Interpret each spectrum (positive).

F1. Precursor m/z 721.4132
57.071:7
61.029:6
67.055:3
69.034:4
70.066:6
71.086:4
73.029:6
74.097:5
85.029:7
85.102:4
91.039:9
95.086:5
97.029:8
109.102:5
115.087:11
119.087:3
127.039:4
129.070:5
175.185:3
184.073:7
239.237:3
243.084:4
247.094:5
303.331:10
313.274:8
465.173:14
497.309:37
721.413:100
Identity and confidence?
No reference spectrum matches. Formula: undetermined. By mass alone: 115.087 C5H11N2O+, 97.029 C5H5O2+, 91.039 C3H7O3+. RT = 10.4 min

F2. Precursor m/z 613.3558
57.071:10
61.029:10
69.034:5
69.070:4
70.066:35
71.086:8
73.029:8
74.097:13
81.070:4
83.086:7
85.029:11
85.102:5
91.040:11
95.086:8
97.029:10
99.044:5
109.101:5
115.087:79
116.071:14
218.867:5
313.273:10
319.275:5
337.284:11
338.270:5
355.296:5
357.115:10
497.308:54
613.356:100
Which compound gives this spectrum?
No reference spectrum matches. Candidate ion formulas, none certain: C28H49N6O9+ (score 0.27, explains 87%). By mass alone: 116.071 C5H10NO2+, 115.087 C5H11N2O+, 70.066 C4H8N+. RT = 10.4 min

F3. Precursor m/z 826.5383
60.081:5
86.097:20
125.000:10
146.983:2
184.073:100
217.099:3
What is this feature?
Tentatively the lipid PC 40:10 (C48H76NO8P, [M+H]+). This ion alone may not settle the call. Confidence 0.84. RT = 10.4 min

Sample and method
Source given for the study: environmental samples
Mass spectrometer: Q Exactive HF
Preparation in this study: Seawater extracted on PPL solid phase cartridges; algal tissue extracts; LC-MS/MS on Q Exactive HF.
Material: algal tissue extract
Setting: kelp forest site 1
Title: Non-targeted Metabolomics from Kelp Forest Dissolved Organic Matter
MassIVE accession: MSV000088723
